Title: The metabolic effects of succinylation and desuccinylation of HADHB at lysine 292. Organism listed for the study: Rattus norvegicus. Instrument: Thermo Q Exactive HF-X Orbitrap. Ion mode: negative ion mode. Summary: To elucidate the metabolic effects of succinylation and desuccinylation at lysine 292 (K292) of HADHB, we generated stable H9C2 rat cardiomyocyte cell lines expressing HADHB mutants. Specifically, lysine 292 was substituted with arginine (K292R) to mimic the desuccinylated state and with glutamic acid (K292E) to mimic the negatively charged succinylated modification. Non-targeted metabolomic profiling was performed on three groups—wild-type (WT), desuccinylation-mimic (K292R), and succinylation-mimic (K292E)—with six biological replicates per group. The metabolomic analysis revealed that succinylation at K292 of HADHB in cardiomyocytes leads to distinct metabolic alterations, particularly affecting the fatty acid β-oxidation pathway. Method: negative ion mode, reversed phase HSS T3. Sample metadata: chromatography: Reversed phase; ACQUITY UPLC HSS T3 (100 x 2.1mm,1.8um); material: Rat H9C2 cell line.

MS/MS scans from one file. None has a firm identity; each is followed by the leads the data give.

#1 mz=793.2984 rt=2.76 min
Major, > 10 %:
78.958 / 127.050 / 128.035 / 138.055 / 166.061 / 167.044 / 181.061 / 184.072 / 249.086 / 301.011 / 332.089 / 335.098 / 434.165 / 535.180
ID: Formula: undetermined. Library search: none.

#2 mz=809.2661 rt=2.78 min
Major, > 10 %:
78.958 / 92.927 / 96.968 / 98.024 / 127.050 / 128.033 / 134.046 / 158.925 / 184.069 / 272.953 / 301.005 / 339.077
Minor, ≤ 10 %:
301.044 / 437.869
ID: Formula: undetermined. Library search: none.

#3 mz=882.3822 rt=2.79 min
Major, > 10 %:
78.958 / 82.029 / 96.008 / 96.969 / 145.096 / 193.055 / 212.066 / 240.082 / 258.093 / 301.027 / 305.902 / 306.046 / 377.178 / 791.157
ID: Formula: undetermined. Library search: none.

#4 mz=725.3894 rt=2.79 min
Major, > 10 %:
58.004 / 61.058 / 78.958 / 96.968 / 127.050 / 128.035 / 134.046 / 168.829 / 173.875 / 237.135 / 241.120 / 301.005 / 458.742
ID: Formula: undetermined. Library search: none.

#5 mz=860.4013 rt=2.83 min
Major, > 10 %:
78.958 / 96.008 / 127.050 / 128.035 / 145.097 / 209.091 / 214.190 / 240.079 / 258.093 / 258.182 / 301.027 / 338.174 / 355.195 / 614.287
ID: Formula: undetermined. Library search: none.

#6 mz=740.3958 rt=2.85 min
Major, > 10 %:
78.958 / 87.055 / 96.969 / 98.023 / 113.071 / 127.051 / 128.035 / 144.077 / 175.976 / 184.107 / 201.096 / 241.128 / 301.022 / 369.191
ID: Formula: undetermined. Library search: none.

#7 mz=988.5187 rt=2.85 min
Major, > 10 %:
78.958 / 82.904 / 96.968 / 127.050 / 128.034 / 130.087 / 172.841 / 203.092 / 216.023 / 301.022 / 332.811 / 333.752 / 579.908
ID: Formula: undetermined. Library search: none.

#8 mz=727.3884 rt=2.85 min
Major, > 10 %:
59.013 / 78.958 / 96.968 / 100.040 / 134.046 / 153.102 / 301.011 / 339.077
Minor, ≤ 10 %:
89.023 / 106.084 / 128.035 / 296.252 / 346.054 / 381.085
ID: Formula: undetermined. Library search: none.
